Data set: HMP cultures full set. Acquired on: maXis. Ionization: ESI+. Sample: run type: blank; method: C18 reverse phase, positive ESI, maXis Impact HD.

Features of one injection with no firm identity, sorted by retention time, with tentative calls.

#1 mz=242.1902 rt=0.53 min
242.1902/100.00% (C17H24N+ precursor)
226.1657/8.09%
225.1634/70.02% (C17H21+ loss of NH3)
197.1685/10.40%
181.1004/15.67%
170.1086/3.21%
169.0986/4.67%
152.1456/6.99%
141.1035/17.92%
113.1091/8.54%
112.0774/8.17%
86.0975/11.75%
85.0416/6.67%
84.0815/12.73% (C5H10N+)
Interpretation: Ion formula probably C17H24N+. This scan alone may not settle the call.

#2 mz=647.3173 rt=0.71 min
647.3169/100.00% (C26H47N8O9S+ precursor)
584.3217/4.36%
583.3182/19.32%
566.2914/5.18%
470.2357/4.64%
272.1342/8.56%
255.1073/7.66%
244.1393/15.73% (C9H18N5O3+)
229.1538/9.74% (C11H21N2O3+)
227.1134/10.35%
213.0860/2.98%
200.1500/3.06% (C8H18N5O+)
183.1231/8.23% (C8H15N4O+)
112.0862/4.18% (C5H10N3+)
Interpretation: Ion formula probably C26H47N8O9S+.

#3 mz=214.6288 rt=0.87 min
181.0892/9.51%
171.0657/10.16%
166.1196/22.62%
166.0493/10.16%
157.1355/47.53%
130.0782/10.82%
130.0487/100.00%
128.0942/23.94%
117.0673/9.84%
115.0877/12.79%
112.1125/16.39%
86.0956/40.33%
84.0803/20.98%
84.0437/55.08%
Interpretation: No annotation.

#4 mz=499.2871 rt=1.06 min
497.2711/63.77%
331.1615/25.93% (C13H23N4O6+)
330.1839/19.60%
329.1818/100.00% (C14H25N4O5+)
311.1727/11.58%
254.1507/23.07%
244.1292/32.18% (C10H18N3O4+)
226.1561/9.86%
187.1072/30.20% (C8H15N2O3+)
171.0757/7.65% (C7H11N2O3+)
155.0812/44.48% (C7H11N2O2+)
129.1017/16.16%
127.0860/38.06% (C6H11N2O+)
86.0597/8.62% (C4H8NO+)
Interpretation: Ion formula probably C22H39N6O7+.

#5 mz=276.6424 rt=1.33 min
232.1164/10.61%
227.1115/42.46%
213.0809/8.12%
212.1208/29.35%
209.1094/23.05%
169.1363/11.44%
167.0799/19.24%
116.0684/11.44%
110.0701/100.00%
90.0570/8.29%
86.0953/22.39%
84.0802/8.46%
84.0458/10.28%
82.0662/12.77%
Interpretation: Unassigned.

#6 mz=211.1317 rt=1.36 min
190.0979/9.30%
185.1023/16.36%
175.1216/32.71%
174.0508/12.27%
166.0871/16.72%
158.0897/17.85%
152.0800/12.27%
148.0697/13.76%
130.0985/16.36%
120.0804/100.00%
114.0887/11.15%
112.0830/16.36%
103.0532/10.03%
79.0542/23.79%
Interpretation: Small ions: 166.0871 C9H12NO2+, 79.0542 C6H7+.

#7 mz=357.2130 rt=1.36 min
243.1343/4.97% (C11H19N2O4+)
227.1016/11.87% (C10H15N2O4+)
226.1206/5.05%
197.1274/4.91% (C10H17N2O2+)
188.1094/6.77%
187.1071/100.00% (C8H15N2O3+)
171.1125/6.77% (C8H15N2O2+)
143.1170/15.82% (C7H15N2O+)
129.1032/7.94%
116.0700/17.52% (C5H10NO2+)
110.0709/16.04% (C5H8N3+)
86.0953/9.61% (C5H12N+)
84.0800/7.31% (C5H10N+)
84.0446/5.62% (C4H6NO+)
Interpretation: C16H29N4O5+; most likely C16H28N4O5 as [M+H]+. No structure assigned.

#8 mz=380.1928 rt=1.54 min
380.1940/100.00% (C17H26N5O5+ precursor)
269.1589/14.67% (C12H21N4O3+)
267.1053/10.87%
263.1375/10.69% (C14H19N2O3+)
249.0975/84.13% (C11H13N4O3+)
235.1414/40.58%
233.1311/13.05%
221.1016/66.65% (C10H13N4O2+)
176.0827/21.02%
136.0742/46.83%
116.0692/43.85%
110.0706/49.46% (C5H8N3+)
86.0946/10.60%
84.0437/9.06% (C4H6NO+)
Interpretation: C17H26N5O5+; most likely C17H25N5O5 as [M+H]+. No structure assigned. Likely class: Polypeptides.

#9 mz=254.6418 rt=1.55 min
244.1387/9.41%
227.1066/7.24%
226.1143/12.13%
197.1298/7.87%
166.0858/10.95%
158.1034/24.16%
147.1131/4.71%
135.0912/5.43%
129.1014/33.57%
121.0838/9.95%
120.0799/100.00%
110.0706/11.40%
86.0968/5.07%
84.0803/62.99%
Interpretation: No confident match or formula.

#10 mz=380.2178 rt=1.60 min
378.2019/10.27%
281.1504/17.97% (C14H21N2O4+ loss of C5H9NO)
280.1354/7.20%
279.1347/28.00% (C14H19N2O4+)
200.1453/8.33%
199.1425/51.17% (C10H19N2O2+)
197.1290/6.76% (C10H17N2O2+)
182.0794/19.54% (C9H12NO3+)
172.1504/6.53%
171.1493/100.00% (C9H19N2O+)
136.0756/24.54% (C8H10NO+)
116.0695/9.91% (C5H10NO2+)
104.0527/8.06%
84.0805/8.42% (C5H10N+)
Interpretation: Tentatively Val-Val-Tyr, CC(C)C(N)C(=O)NC(C(=O)NC(Cc1ccc(O)cc1)C(=O)O)C(C)C or a related isomer (C19H29N3O5, [M+H]+). Likely class: Polypeptides.
Candidates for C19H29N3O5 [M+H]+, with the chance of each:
  Val-Val-Tyr, CC(C)C(N)C(=O)NC(C(=O)NC(Cc1ccc(O)cc1)C(=O)O)C(C)C 51%
  other 49%

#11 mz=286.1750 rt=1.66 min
245.1260/4.08%
217.0822/3.36%
215.1149/3.51%
175.1154/3.65%
171.1105/16.66%
157.0970/3.51%
144.1215/5.29%
143.1169/53.52% (C7H15N2O+)
132.0993/3.51%
120.0804/4.79%
120.0441/7.08% (C7H6NO+)
116.0694/100.00% (C5H10NO2+)
86.0948/35.62%
84.0841/3.65%
Interpretation: C13H24N3O4+; most likely C13H23N3O4 as [M+H]+. No structure assigned. This scan alone may not settle the call.
Candidates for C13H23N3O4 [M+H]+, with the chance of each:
  Ile-Gly-Pro, CCC(C)C(N)C(=O)NCC(=O)N1CCCC1C(=O)O 12%
  CC(C)CC(N)C(=O)NCC(=O)N1CCCC1C(=O)O 10%
  Gly-Leu-Pro, CC(C)CC(NC(=O)CN)C(=O)N1CCCC1C(=O)O 9%
  Gly-Ile-Pro, CCC(C)C(NC(=O)CN)C(=O)N1CCCC1C(=O)O 6%
  Val-Ala-Pro, CC(NC(=O)C(N)C(C)C)C(=O)N1CCCC1C(=O)O 6%
  other 57%

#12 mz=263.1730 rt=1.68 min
244.1660/59.67%
226.1464/7.02%
185.1236/8.54%
171.1111/16.37% (C8H15N2O2+ loss of C7H8)
157.1329/67.04% (C8H17N2O+)
147.1122/11.11% (C6H15N2O2+)
136.0731/8.77%
130.0891/12.28%
129.1008/12.74%
120.0797/73.68%
116.0703/29.00% (C5H10NO2+)
98.0576/15.67%
86.0958/100.00% (C5H12N+)
84.0796/26.90% (C5H10N+)
Interpretation: Ion formula probably C15H23N2O2+. This scan alone may not settle the call.

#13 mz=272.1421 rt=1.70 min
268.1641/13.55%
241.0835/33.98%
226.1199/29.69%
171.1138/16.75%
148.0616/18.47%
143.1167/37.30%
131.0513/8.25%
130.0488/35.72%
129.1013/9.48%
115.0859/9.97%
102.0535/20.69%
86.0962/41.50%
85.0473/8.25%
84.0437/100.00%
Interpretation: Small ions: 115.0859 C5H11N2O+, 102.0535 C4H8NO2+, 86.0962 C5H12N+, 84.0437 C4H6NO+. Possible markers: 86.0962 (leucine or isoleucine immonium), 84.0437 (glutamate or glutamine fragment). Tentative formulas, best first: C12H22N3O2S+ (54% of fragment height).

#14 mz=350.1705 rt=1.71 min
350.1706/100.00% (C17H24N3O5+ precursor)
253.1175/87.45% (C12H17N2O4+ loss of C5H7NO)
237.1283/20.03%
185.0904/80.37% (C8H13N2O3+)
182.0793/30.22% (C9H12NO3+)
171.1115/27.12% (C8H15N2O2+)
166.0871/17.19%
157.0951/61.87%
143.1179/99.37% (C7H15N2O+)
136.0768/28.30%
129.1017/23.77%
120.0797/30.37%
86.0961/45.21% (C5H12N+)
84.0792/17.31%
Interpretation: C17H24N3O5+; most likely C17H23N3O5 as [M+H]+. No structure assigned.
Candidates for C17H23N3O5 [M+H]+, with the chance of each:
  Pro-Ser-Phe, O=C(O)C(Cc1ccccc1)NC(=O)C(CO)NC(=O)C1CCCN1 5%
  CC(NC(=O)C1CC(O)CN1)C(=O)NC(Cc1ccccc1)C(=O)O (in silico) 5%
  other 90%

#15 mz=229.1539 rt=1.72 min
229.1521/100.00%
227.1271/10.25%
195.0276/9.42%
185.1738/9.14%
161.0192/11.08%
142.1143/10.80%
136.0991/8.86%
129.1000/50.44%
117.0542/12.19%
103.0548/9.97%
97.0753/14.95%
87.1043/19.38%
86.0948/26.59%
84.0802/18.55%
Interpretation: Ion formula probably C11H21N2O3+. This scan alone may not settle the call.

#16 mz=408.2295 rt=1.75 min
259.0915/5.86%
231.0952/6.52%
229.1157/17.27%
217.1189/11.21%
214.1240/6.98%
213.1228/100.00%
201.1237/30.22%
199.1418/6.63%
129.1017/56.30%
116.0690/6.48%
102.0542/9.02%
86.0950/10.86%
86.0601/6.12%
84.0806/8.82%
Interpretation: Small ions: 102.0542 C4H8NO2+, 86.0950 C5H12N+, 86.0601 C4H8NO+, 84.0806 C5H10N+.

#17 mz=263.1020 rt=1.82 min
246.0953/14.34%
245.0906/63.82% (C13H13N2O3+ loss of H2O)
203.0826/22.11%
175.0832/23.28%
157.0935/5.27%
147.0915/6.29% (C9H11N2+)
143.0771/5.27%
136.0743/4.98% (C8H10NO+)
130.0648/28.83% (C9H8N+)
121.0846/6.73%
120.0800/100.00%
116.0706/58.98% (C5H10NO2+)
91.0535/63.38% (C7H7+)
86.0948/14.49%
Interpretation: Tentatively O=C(O)CC1NC(=O)C(Cc2ccccc2)NC1=O or a related isomer (C13H14N2O4, [M+H]+). Likely class: Carboxylic acids and derivatives.
Candidates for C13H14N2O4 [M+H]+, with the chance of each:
  O=C(O)CC1NC(=O)C(Cc2ccccc2)NC1=O 63%
  6-amino-3-benzyl-1,4-oxazocane-2,5,8-trione, NC1CC(=O)OC(=O)C(Cc2ccccc2)NC1=O 6%
  other 31%

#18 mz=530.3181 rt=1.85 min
358.1808/4.36%
357.1770/12.41% (C15H25N4O6+)
289.1931/14.26%
288.1916/100.00% (C13H26N3O4+)
187.1070/6.57% (C8H15N2O3+)
175.1068/19.90% (C7H15N2O3+)
171.1129/19.24% (C8H15N2O2+)
157.0958/3.23%
155.0823/3.36%
143.1180/4.28% (C7H15N2O+)
129.1027/6.54%
118.0862/7.88% (C5H12NO2+)
87.0992/5.80%
86.0952/66.60% (C5H12N+)
Interpretation: Ion formula probably C24H44N5O8+.

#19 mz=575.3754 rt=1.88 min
314.1700/6.85% (C14H24N3O5+)
289.1930/16.43%
288.1906/100.00% (C13H26N3O4+)
188.1086/6.03%
187.1056/8.26%
175.1057/17.99%
171.1116/15.88% (C8H15N2O2+)
155.0900/6.96%
143.1169/5.15% (C7H15N2O+)
120.0801/6.60%
118.0838/8.12%
116.0695/4.91% (C5H10NO2+)
110.0695/6.26%
86.0957/48.71% (C5H12N+)
Interpretation: Ion formula probably C26H51N6O8+.

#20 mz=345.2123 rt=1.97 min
345.2083/12.60% (C15H29N4O5+ precursor)
231.1688/34.06% (C11H23N2O3+)
214.1182/87.40% (C9H16N3O3+)
201.1236/49.46% (C9H17N2O3+)
197.1303/23.19%
186.1239/48.00% (C8H16N3O2+)
132.1009/23.06% (C6H14NO2+)
129.1021/22.79%
120.0659/34.45%
115.0501/26.15% (C4H7N2O2+)
102.0540/12.60% (C4H8NO2+)
88.0381/12.60% (C3H6NO2+)
86.0958/100.00% (C5H12N+)
84.0456/15.69%
Interpretation: Ion formula probably C15H29N4O5+. This scan alone may not settle the call.
Candidates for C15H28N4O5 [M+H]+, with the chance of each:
  Asn-Val-Ile, CCC(C)C(NC(=O)C(NC(=O)C(N)CC(N)=O)C(C)C)C(=O)O 8%
  Asn-Val-Leu, CC(C)CC(NC(=O)C(NC(=O)C(N)CC(N)=O)C(C)C)C(=O)O 3%
  CC(C)CC(NC(=O)C(NC(=O)CNC(=O)CN)C(C)C)C(=O)O (in silico) 3%
  other 86%

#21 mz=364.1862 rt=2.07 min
364.1855/60.99% (C18H26N3O5+ precursor)
267.1316/56.35% (C13H19N2O4+ loss of C5H7NO)
244.1630/15.47% (C11H22N3O3+)
199.1056/63.33% (C9H15N2O3+)
185.1274/37.65% (C9H17N2O2+)
182.0820/17.33% (C9H12NO3+)
171.1112/43.26% (C8H15N2O2+)
157.1329/60.74% (C8H17N2O+)
136.0745/16.71% (C8H10NO+)
129.1016/16.96%
120.0815/22.19%
110.0708/41.26% (C5H8N3+)
86.0967/100.00% (C5H12N+)
84.0434/22.45% (C4H6NO+)
Interpretation: Ion formula probably C18H26N3O5+.

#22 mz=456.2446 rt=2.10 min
456.2435/61.28% (C20H34N5O7+ precursor)
399.2250/8.93% (C18H31N4O6+ loss of C2H3NO)
325.1477/9.48% (C14H21N4O5+)
303.1737/5.91%
302.1701/21.28% (C13H24N3O5+)
286.1758/17.74% (C13H24N3O4+)
268.1299/13.33%
229.1548/12.41% (C11H21N2O3+)
215.1389/9.68% (C10H19N2O3+)
189.0865/8.09% (C7H13N2O4+)
155.0809/100.00% (C7H11N2O2+)
127.0857/77.54% (C6H11N2O+)
86.0963/8.01% (C5H12N+)
86.0598/13.38% (C4H8NO+)
Interpretation: C20H34N5O7+; most likely C20H33N5O7 as [M+H]+. No structure assigned.

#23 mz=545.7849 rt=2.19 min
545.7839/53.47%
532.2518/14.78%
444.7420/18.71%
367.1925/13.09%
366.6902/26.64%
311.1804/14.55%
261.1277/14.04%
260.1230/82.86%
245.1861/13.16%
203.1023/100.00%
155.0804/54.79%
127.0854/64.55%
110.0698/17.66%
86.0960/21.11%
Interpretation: Small ions: 86.0960 C5H12N+. Possible markers: 86.0960 (leucine or isoleucine immonium).

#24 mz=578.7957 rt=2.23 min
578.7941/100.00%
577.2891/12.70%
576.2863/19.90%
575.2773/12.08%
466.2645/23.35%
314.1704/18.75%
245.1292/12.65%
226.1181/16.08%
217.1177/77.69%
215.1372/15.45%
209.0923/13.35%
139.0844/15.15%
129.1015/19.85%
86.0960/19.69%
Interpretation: Small ions: 86.0960 C5H12N+. Possible markers: 86.0960 (leucine or isoleucine immonium).

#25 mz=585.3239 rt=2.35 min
585.3244/25.83% (C26H45N6O9+ precursor)
497.7647/8.62%
497.2624/24.00%
496.7620/22.11%
345.1837/16.38%
344.1817/100.00% (C15H26N3O6+)
242.1492/15.08% (C11H20N3O3+)
229.1178/7.99%
227.1025/12.83%
199.1074/13.67% (C9H15N2O3+)
171.0757/7.82% (C7H11N2O3+)
143.0808/6.15% (C6H11N2O2+)
131.1166/9.70% (C6H15N2O+)
86.0962/21.63% (C5H12N+)
Interpretation: C26H45N6O9+; most likely C26H44N6O9 as [M+H]+. No structure assigned.

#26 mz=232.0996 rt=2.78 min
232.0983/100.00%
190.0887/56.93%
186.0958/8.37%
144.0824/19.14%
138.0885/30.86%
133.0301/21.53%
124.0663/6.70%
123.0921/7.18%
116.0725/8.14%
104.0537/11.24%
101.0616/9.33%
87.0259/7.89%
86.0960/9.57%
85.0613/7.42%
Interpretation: Ion formula probably C10H18NO3S+. This scan alone may not settle the call.

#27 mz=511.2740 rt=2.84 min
509.2359/32.01%
396.2128/14.75% (C19H30N3O6+)
284.1323/22.78%
283.1299/100.00% (C13H19N2O5+)
245.1150/47.97%
229.1531/9.35% (C11H21N2O3+)
217.1327/14.27% (C13H17N2O+)
199.1441/9.83% (C10H19N2O2+)
171.1487/16.43% (C9H19N2O+)
136.0735/9.95%
126.0558/13.67%
120.0793/17.26%
116.0689/38.72%
86.0951/16.19% (C5H12N+)
Interpretation: C24H39N4O8+; most likely C24H38N4O8 as [M+H]+. No structure assigned. This scan alone may not settle the call.

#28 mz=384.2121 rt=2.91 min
338.2027/13.28%
337.1754/8.11% (C17H25N2O5+ loss of CH5NO)
267.1339/97.07% (C13H19N2O4+)
239.1392/22.24% (C12H19N2O3+)
215.1371/68.12% (C10H19N2O3+)
208.1184/14.31%
207.1123/100.00% (C11H15N2O2+)
197.1331/11.72% (C15H17+)
169.1336/12.07% (C9H17N2O+)
154.0854/11.04% (C8H12NO2+)
139.0490/38.79% (C6H7N2O2+)
122.0242/16.89% (C6H4NO2+)
116.0679/10.00%
84.0818/12.76%
Interpretation: Ion formula probably C18H30N3O6+.

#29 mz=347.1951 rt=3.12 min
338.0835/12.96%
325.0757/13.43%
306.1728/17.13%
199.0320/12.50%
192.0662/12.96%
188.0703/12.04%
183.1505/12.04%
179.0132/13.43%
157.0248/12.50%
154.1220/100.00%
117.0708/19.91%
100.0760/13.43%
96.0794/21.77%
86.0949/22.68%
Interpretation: Small ions: 117.0708 C9H9+, 100.0760 C5H10NO+, 86.0949 C5H12N+. Possible markers: 86.0949 (leucine or isoleucine immonium). Tentative formulas, best first: C19H27N2O4+ (65% of fragment height).
